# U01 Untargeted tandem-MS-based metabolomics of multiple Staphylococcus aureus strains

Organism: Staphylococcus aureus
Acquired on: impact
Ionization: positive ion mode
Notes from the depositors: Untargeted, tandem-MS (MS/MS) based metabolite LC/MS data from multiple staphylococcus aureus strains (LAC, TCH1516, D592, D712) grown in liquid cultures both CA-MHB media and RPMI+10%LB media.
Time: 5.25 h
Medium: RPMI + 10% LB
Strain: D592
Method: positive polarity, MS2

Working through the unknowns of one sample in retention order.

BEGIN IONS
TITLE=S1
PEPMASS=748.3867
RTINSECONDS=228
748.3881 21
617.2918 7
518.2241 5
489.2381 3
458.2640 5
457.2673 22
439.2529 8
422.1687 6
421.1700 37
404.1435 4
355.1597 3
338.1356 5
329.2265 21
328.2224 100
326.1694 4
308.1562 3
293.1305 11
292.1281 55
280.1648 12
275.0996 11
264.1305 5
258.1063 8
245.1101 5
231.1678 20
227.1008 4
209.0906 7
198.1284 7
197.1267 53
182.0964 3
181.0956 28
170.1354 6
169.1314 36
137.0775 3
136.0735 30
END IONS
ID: [M+H]+ of C35H53N7O11; a weak lead is CC(C)CC(NC(=O)C(NC(=O)C1CCCN1C(=O)C(CCC(=O)O)NC(=O)C(CCC(N)=O)NC(=O)C(N)Cc1ccc(O)cc1)C(C)C)C(=O)O or something close to it. Likely class: Carboxylic acids and derivatives.
Annotated peaks: m/z 181.0956 C9H13N2O2+; m/z 197.1267 C10H17N2O2+; m/z 209.0906 C10H13N2O3+; m/z 280.1648 C14H22N3O3+; m/z 518.2241 C24H32N5O8+; m/z 748.3881 C35H54N7O11+ (precursor)
Chance of each structure for C35H53N7O11 [M+H]+: 0.52 CC(C)CC(NC(=O)C(NC(=O)C1CCCN1C(=O)C(CCC(=O)O)NC(=O)C(CCC(N)=O)NC(=O)C(N)Cc1ccc(O)cc1)C(C)C)C(=O)O; 0.48 something else

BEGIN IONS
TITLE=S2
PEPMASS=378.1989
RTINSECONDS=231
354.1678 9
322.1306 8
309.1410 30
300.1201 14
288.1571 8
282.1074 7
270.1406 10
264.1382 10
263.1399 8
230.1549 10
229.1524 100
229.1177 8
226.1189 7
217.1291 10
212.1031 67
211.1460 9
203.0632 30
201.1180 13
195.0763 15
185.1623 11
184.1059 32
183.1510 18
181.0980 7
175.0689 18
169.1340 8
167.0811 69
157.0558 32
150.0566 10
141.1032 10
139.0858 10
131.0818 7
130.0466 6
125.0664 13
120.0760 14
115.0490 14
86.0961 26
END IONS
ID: Likely magnesium adduct ion: MgC18H30N2O5+.

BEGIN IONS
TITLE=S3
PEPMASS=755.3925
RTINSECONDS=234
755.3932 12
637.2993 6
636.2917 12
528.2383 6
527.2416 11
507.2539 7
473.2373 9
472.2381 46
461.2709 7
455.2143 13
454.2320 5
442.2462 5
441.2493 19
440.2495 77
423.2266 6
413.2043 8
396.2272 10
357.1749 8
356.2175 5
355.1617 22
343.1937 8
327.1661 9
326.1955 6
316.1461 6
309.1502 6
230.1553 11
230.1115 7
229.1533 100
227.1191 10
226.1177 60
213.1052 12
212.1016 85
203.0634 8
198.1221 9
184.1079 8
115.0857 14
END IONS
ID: C33H55N8O12+; most likely C33H54N8O12 as [M+H]+. No structure assigned.
Annotated peaks: m/z 115.0857 C5H11N2O+; m/z 184.1079 C8H14N3O2+; m/z 198.1221 C9H16N3O2+; m/z 212.1016 C9H14N3O3+; m/z 226.1177 C10H16N3O3+; m/z 229.1533 C11H21N2O3+; m/z 230.1115 C9H16N3O4+; m/z 636.2917 C28H42N7O10+; m/z 755.3932 C33H55N8O12+ (precursor)

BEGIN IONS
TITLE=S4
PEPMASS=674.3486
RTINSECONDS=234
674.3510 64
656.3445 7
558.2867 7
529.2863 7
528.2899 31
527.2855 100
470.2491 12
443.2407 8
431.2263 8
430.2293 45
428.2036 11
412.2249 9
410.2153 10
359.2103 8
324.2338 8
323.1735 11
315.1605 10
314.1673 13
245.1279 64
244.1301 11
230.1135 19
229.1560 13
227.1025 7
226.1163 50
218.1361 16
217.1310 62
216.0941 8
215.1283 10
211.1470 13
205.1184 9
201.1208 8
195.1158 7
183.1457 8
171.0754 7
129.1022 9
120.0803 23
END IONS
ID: Likely CC(C)C(NC(=O)C(CO)NC(=O)C(CCC(N)=O)NC(=O)C1CCCN1C(=O)C1CCCN1C(=O)C(N)Cc1ccccc1)C(=O)O or a close isomer (C32H47N7O9, [M+H]+). Likely class: Polypeptides.
Annotated peaks: m/z 120.0803 C8H10N+; m/z 129.1022 C6H13N2O+; m/z 171.0754 C7H11N2O3+; m/z 195.1158 C15H15+; m/z 211.1470 C16H19+; m/z 226.1163 C10H16N3O3+; m/z 245.1279 C14H17N2O2+; m/z 323.1735 C20H23N2O2+; m/z 527.2855 C28H39N4O6+; m/z 674.3510 C32H48N7O9+ (precursor)
Chance of each structure for C32H47N7O9 [M+H]+: 0.70 CC(C)C(NC(=O)C(CO)NC(=O)C(CCC(N)=O)NC(=O)C1CCCN1C(=O)C1CCCN1C(=O)C(N)Cc1ccccc1)C(=O)O; 0.30 something else

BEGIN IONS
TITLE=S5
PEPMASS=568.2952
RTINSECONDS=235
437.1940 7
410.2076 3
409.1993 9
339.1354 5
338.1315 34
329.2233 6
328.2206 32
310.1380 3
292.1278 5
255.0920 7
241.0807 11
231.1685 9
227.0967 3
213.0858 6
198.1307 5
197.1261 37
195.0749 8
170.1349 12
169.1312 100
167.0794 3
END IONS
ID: C26H42N5O9+; most likely C26H41N5O9 as [M+H]+. No structure assigned. Likely class: Polypeptides.
Annotated peaks: m/z 195.0749 C9H11N2O3+; m/z 213.0858 C9H13N2O4+; m/z 231.1685 C11H23N2O3+; m/z 241.0807 C10H13N2O5+; m/z 292.1278 C14H18N3O4+; m/z 328.2206 C16H30N3O4+

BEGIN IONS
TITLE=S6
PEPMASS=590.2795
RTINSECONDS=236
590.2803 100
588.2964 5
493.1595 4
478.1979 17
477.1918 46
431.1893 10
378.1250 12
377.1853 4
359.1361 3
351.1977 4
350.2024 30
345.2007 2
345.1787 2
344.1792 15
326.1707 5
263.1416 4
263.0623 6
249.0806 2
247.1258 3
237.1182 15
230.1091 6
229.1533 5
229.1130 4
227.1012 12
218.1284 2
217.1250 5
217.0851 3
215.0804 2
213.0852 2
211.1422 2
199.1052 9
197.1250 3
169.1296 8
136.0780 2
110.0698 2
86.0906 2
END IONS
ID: Best ion formula, uncertain: C26H41N5NaO9+.
Annotated peaks: m/z 110.0698 C5H8N3+; m/z 169.1296 C7H18N2NaO+; m/z 217.0851 C13H13O3+; m/z 217.1250 C6H18N4NaO3+; m/z 359.1361 C17H19N4O5+; m/z 590.2803 C26H41N5NaO9+ (precursor)

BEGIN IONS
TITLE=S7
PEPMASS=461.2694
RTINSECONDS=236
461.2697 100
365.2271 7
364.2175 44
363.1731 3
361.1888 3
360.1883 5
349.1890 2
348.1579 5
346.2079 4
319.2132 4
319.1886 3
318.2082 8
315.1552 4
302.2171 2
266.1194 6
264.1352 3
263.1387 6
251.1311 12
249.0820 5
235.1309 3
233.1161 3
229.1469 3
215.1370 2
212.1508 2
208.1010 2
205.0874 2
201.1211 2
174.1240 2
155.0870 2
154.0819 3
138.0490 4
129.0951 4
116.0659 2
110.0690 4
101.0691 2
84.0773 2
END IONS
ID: Best ion formula, uncertain: C22H38N4NaO5+. This scan alone may not settle the call.
Annotated peaks: m/z 101.0691 C4H9N2O+; m/z 110.0690 C3H9N3Na+; m/z 233.1161 C14H17O3+; m/z 249.0820 C10H14N2NaO4+; m/z 263.1387 C14H19N2O3+; m/z 302.2171 C16H29N3NaO+; m/z 364.2175 C17H31N3NaO4+ (C5H7NO lost); m/z 461.2697 C22H38N4NaO5+ (precursor)

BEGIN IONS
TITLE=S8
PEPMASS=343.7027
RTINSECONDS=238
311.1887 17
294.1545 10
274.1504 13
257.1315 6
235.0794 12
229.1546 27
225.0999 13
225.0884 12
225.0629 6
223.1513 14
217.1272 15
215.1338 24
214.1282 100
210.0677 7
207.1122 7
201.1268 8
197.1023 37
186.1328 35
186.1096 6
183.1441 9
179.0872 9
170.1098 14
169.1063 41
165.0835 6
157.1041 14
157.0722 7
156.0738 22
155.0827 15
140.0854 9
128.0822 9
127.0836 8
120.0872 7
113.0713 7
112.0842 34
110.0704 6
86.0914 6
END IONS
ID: By mass alone: 113.0713 C5H9N2O+. No formula scored well. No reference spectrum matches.

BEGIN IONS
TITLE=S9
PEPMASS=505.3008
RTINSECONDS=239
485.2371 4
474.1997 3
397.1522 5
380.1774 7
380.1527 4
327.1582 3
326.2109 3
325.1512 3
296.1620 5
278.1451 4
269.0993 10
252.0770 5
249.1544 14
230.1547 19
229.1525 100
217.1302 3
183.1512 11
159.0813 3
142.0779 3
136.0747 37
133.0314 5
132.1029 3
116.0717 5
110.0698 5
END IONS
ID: [M+H]+ of C26H40N4O6; a weak lead is CCC(C)C(NC(=O)C1CCCN1C(=O)C(NC(=O)C(N)Cc1ccc(O)cc1)C(C)CC)C(=O)O or something close to it.
Annotated peaks: m/z 110.0698 C5H8N3+; m/z 136.0747 C8H10NO+; m/z 229.1525 C11H21N2O3+; m/z 249.1544 C9H21N4O4+; m/z 296.1620 C19H22NO2+; m/z 380.1774 C18H26N3O6+
Chance of each structure for C26H40N4O6 [M+H]+: 0.38 CCC(C)C(NC(=O)C1CCCN1C(=O)C(NC(=O)C(N)Cc1ccc(O)cc1)C(C)CC)C(=O)O; 0.03 CCC(C)C(NC(=O)C1CCCN1C(=O)C(CC(C)C)NC(=O)C(N)Cc1ccc(O)cc1)C(=O)O (in silico); 0.03 CCC(C)C(NC(=O)C(N)Cc1ccc(O)cc1)C(=O)N1CCCC1C(=O)NC(CC(C)C)C(=O)O (in silico); 0.56 something else

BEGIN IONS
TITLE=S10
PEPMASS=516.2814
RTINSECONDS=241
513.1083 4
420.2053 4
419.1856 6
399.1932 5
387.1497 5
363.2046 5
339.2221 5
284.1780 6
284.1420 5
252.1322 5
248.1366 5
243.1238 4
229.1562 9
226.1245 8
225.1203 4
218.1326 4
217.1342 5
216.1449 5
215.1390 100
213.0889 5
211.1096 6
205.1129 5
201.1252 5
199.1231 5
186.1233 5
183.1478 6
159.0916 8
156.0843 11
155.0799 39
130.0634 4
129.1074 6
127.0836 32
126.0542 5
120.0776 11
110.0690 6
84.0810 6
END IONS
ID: C26H38N5O6+; most likely C26H37N5O6 as [M+H]+. No structure assigned. This scan alone may not settle the call.
Annotated peaks: m/z 84.0810 C5H10N+; m/z 126.0542 C6H8NO2+; m/z 130.0634 C9H8N+; m/z 155.0799 C7H11N2O2+; m/z 159.0916 C10H11N2+; m/z 183.1478 C10H19N2O+; m/z 186.1233 C8H16N3O2+; m/z 199.1231 C13H15N2+; m/z 211.1096 C15H15O+; m/z 213.0889 C14H13O2+; m/z 215.1390 C10H19N2O3+; m/z 217.1342 C13H17N2O+; m/z 243.1238 C13H15N4O+; m/z 248.1366 C13H18N3O2+; m/z 252.1322 C12H18N3O3+; m/z 284.1780 C10H26N3O6+; m/z 339.2221 C13H31N4O6+; m/z 363.2046 C23H27N2O2+; m/z 387.1497 C20H23N2O6+
Chance of each structure for C26H37N5O6 [M+H]+: 0.18 CC(C)C(NC(=O)C1CCCN1C(=O)C(Cc1ccccc1)NC(=O)C1CCCN1C(=O)CN)C(=O)O (in silico); 0.82 something else

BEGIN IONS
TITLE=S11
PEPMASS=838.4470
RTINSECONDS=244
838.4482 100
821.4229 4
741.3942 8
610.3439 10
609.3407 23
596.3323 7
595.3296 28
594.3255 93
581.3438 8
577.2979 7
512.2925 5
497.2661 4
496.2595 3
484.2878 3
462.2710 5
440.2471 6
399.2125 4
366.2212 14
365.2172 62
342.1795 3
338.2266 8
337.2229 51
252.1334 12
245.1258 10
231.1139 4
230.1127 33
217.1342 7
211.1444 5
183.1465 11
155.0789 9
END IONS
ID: [M+H]+ of C41H59N9O10; a weak lead is CCC(C)C(NC(=O)C1CCCN1C(=O)CNC(=O)C1CCCN1C(=O)C(Cc1ccccc1)NC(=O)C1CCCN1)C(=O)N1CCCC1C(=O)NC(CC(N)=O)C(=O)O or something close to it. Likely class: Peptidomimetics.
Annotated peaks: m/z 211.1444 C11H19N2O2+; m/z 217.1342 C13H17N2O+; m/z 252.1334 C12H18N3O3+; m/z 741.3942 C36H53N8O9+ (C5H7NO lost); m/z 838.4482 C41H60N9O10+ (precursor)
Chance of each structure for C41H59N9O10 [M+H]+: 0.52 CCC(C)C(NC(=O)C1CCCN1C(=O)CNC(=O)C1CCCN1C(=O)C(Cc1ccccc1)NC(=O)C1CCCN1)C(=O)N1CCCC1C(=O)NC(CC(N)=O)C(=O)O; 0.05 CC(C)CC(NC(=O)C1CCCN1C(=O)CNC(=O)C1CCCN1C(=O)C(Cc1ccccc1)NC(=O)C1CCCN1)C(=O)N1CCCC1C(=O)NC(CC(N)=O)C(=O)O (in silico); 0.43 something else

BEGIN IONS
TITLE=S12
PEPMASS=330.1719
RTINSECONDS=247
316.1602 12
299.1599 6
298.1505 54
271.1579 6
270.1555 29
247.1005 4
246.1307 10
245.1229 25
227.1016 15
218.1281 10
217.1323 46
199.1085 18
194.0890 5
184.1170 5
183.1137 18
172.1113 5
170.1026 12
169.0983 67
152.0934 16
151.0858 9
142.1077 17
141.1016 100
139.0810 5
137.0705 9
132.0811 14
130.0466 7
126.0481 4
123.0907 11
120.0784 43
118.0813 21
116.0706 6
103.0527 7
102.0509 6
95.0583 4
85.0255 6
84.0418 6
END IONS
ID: By mass alone: 172.1113 C12H14N+, 132.0811 C9H10N+, 116.0706 C5H10NO2+. No formula scored well. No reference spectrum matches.

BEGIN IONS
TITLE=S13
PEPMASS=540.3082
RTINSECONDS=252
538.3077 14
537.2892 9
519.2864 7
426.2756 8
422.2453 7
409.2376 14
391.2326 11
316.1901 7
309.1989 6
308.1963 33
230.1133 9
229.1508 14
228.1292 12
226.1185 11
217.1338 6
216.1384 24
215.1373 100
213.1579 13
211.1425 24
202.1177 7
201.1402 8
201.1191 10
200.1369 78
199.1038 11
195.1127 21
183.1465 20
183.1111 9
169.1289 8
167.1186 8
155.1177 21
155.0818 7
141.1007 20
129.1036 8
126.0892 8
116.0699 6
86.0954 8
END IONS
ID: By mass alone: 116.0699 C5H10NO2+, 86.0954 C5H12N+. No formula scored well. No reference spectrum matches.

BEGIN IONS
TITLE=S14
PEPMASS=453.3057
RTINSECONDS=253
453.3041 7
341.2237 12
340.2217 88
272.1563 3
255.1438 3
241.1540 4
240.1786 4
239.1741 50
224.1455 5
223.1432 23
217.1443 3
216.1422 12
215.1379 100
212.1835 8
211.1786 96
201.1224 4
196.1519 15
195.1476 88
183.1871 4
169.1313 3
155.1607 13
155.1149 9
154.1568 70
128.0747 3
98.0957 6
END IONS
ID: C23H41N4O5+; most likely C23H40N4O5 as [M+H]+. No structure assigned.
Annotated peaks: m/z 98.0957 C6H12N+; m/z 154.1568 C10H20N+; m/z 195.1476 C11H19N2O+; m/z 201.1224 C9H17N2O3+; m/z 211.1786 C12H23N2O+; m/z 215.1379 C10H19N2O3+; m/z 223.1432 C12H19N2O2+; m/z 239.1741 C13H23N2O2+; m/z 241.1540 C12H21N2O3+; m/z 340.2217 C17H30N3O4+; m/z 453.3041 C23H41N4O5+ (precursor)

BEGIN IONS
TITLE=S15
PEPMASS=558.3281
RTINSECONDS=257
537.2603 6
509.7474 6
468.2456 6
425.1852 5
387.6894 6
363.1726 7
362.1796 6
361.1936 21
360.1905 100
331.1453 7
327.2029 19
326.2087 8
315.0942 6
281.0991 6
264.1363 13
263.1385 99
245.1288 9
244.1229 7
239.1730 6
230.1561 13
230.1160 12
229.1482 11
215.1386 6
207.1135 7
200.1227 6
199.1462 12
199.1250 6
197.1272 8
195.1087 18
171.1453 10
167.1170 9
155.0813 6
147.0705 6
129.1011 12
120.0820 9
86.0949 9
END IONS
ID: Best ion formula, uncertain: C29H44N5O6+.
Annotated peaks: m/z 86.0949 C5H12N+; m/z 129.1011 C6H13N2O+; m/z 155.0813 C7H11N2O2+; m/z 167.1170 C9H15N2O+; m/z 195.1087 C5H15N4O4+; m/z 197.1272 C10H17N2O2+; m/z 199.1462 C15H19+; m/z 207.1135 C11H15N2O2+; m/z 215.1386 C10H19N2O3+; m/z 230.1160 C14H16NO2+; m/z 244.1229 C5H18N5O6+; m/z 245.1288 C14H17N2O2+; m/z 263.1385 C14H19N2O3+; m/z 264.1363 C18H18NO+; m/z 315.0942 C16H15N2O5+; m/z 360.1905 C19H26N3O4+; m/z 362.1796 C17H24N5O4+; m/z 468.2456 C26H34N3O5+ (C3H10N2O lost)
